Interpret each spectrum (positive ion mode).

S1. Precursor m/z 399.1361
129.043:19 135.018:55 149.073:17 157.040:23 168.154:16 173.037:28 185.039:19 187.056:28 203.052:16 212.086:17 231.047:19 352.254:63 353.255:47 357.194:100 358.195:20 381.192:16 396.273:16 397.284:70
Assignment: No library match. No formula scored well. Retention time: 4.3 min.

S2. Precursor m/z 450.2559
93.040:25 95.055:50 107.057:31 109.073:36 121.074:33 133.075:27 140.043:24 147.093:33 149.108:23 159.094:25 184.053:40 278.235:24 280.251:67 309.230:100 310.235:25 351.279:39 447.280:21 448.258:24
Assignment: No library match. No formula scored well. By mass alone: 133.075 C8H9N2+. Retention time: 4.5 min.

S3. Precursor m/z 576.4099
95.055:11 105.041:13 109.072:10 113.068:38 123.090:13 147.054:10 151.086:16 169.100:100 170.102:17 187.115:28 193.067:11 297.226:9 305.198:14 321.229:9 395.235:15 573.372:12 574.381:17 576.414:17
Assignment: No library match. No formula scored well. Retention time: 5.5 min.

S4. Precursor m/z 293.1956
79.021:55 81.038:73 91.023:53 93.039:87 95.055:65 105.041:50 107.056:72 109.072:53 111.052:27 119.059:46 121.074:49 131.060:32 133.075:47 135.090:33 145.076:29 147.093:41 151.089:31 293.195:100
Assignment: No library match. No formula scored well. By mass alone: 145.076 C9H9N2+, 131.060 C8H7N2+. Retention time: 5.1 min.

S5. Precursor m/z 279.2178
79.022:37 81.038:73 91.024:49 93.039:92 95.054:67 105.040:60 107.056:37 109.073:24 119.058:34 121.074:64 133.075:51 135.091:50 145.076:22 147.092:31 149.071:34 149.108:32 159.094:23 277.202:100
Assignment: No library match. No formula scored well. By mass alone: 135.091 C8H11N2+, 133.075 C8H9N2+. Retention time: 4.4 min.

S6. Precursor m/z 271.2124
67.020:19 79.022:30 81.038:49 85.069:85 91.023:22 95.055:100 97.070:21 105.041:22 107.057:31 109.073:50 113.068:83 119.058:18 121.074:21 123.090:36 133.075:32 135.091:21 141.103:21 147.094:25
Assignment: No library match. No formula scored well. By mass alone: 141.103 C7H13N2O+, 135.091 C8H11N2+. Retention time: 5.1 min.

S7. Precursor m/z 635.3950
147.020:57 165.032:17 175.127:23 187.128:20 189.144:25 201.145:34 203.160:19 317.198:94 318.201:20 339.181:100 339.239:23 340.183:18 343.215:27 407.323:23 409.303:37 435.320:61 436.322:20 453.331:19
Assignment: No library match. No formula scored well. Retention time: 5.1 min.

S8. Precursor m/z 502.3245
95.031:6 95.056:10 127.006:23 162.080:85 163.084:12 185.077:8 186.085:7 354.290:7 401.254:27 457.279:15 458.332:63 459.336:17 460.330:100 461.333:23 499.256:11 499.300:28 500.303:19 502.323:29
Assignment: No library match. No formula scored well. Precursor loses CO2 to 458.332. Retention time: 4.3 min.

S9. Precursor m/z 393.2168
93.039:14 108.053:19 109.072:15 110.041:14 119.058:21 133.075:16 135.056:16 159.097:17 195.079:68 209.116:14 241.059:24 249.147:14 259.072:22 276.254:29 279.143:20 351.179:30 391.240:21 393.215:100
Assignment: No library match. No formula scored well. Retention time: 4.5 min.

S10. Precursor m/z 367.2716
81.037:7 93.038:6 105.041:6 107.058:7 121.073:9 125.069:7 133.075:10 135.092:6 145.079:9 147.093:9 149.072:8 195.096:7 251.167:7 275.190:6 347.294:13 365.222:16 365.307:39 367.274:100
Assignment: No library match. No formula scored well. By mass alone: 135.092 C8H11N2+. Retention time: 4.5 min.

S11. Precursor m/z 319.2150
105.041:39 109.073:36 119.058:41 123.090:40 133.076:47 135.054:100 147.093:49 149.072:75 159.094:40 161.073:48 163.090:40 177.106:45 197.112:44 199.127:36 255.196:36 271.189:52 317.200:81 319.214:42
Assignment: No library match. No formula scored well. By mass alone: 133.076 C8H9N2+. Retention time: 4.3 min.

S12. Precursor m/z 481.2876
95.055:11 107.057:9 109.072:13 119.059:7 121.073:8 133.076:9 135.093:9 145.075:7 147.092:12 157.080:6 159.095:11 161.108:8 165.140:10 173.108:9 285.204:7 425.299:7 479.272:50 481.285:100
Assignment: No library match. No formula scored well. By mass alone: 147.092 C9H11N2+, 145.075 C9H9N2+, 133.076 C8H9N2+. Retention time: 4.5 min.

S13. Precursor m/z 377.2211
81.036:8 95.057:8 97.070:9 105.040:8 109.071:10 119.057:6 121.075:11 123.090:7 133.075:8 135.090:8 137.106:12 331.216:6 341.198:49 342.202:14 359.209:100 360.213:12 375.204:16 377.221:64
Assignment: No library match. Tentative formulas, best first: C22H30N2NaO2+ (56% of fragment height). Precursor loses H2O to 359.209. By mass alone: 133.075 C8H9N2+. Retention time: 4.3 min.

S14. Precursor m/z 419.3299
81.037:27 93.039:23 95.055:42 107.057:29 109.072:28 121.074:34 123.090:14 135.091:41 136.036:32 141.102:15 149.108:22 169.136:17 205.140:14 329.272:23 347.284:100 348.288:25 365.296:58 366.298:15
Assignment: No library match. No formula scored well. Precursor loses 3 H2O to 365.296. By mass alone: 149.108 C9H13N2+, 141.102 C7H13N2O+, 135.091 C8H11N2+. Retention time: 4.3 min.

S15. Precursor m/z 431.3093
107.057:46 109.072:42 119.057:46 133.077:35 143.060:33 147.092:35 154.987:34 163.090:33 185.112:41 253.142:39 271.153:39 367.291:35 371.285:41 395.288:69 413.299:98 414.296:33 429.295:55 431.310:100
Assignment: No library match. Tentative formulas, best first: C18H39N8O4+ (77% of fragment height). Precursor loses H2O to 413.299, 2 H2O to 395.288, CH2O2 + H2O to 367.291. By mass alone: 147.092 C9H11N2+, 143.060 C9H7N2+. Retention time: 5.7 min.

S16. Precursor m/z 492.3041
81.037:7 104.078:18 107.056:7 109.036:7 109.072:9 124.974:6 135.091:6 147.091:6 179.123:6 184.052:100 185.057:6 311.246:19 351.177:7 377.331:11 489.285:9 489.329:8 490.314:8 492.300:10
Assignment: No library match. No formula scored well. By mass alone: 147.091 C9H11N2+. Retention time: 4.5 min.

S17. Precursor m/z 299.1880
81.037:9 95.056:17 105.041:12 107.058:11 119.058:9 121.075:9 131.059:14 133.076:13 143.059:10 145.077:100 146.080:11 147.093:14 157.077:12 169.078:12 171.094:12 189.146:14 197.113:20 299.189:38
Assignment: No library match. No formula scored well. By mass alone: 133.076 C8H9N2+, 121.075 C7H9N2+. Retention time: 4.4 min.

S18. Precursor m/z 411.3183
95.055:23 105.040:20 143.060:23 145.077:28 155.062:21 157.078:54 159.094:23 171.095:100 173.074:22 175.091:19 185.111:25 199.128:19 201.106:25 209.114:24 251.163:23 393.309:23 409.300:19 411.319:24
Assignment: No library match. No formula scored well. By mass alone: 143.060 C9H7N2+. Retention time: 5.6 min.

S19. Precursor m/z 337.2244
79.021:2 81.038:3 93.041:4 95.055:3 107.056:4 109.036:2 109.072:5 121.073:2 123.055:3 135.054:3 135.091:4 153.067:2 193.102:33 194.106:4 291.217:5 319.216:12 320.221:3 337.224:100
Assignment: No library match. No formula scored well. Precursor loses CH2O2 to 291.217. By mass alone: 135.091 C8H11N2+. Retention time: 5.5 min.

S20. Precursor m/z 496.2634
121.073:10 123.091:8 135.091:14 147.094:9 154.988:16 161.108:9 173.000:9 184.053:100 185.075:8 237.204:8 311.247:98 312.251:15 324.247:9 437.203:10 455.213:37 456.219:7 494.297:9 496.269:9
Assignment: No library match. No formula scored well. Retention time: 4.6 min.

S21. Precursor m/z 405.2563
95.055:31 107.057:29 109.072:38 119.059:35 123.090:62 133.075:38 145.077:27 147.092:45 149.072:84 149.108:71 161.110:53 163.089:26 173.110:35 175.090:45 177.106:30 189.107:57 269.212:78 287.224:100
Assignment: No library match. No formula scored well. By mass alone: 133.075 C8H9N2+. Retention time: 4.5 min.

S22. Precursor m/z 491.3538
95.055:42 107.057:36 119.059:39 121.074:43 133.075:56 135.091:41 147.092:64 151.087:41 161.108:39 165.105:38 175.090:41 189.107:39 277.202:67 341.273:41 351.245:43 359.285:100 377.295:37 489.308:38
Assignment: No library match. No formula scored well. By mass alone: 151.087 C8H11N2O+, 135.091 C8H11N2+, 133.075 C8H9N2+. Retention time: 4.3 min.

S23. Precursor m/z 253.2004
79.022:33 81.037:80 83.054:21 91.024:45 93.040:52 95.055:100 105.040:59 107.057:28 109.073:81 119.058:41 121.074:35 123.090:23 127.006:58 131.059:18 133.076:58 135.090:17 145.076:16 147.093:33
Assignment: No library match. No formula scored well. Retention time: 4.3 min.

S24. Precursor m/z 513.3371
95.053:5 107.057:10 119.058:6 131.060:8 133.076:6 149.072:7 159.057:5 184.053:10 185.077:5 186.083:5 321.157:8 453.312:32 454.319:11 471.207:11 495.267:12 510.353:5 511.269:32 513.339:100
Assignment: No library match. No formula scored well. By mass alone: 133.076 C8H9N2+, 131.060 C8H7N2+. Retention time: 4.3 min.

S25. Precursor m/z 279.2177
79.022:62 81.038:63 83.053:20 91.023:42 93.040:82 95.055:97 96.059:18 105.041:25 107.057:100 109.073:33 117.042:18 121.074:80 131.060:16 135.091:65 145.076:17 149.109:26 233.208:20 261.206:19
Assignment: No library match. No formula scored well. Precursor loses H2O to 261.206. By mass alone: 135.091 C8H11N2+. Retention time: 5.4 min.

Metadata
Sample origin: Stereopsis humphreyi
Acquired on: impact HD
Extract: methanol
Setting: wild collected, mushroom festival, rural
Material: mushroom fruiting body tissue
Title: Mount Pisgah Mushrooms 2019 Samples
MassIVE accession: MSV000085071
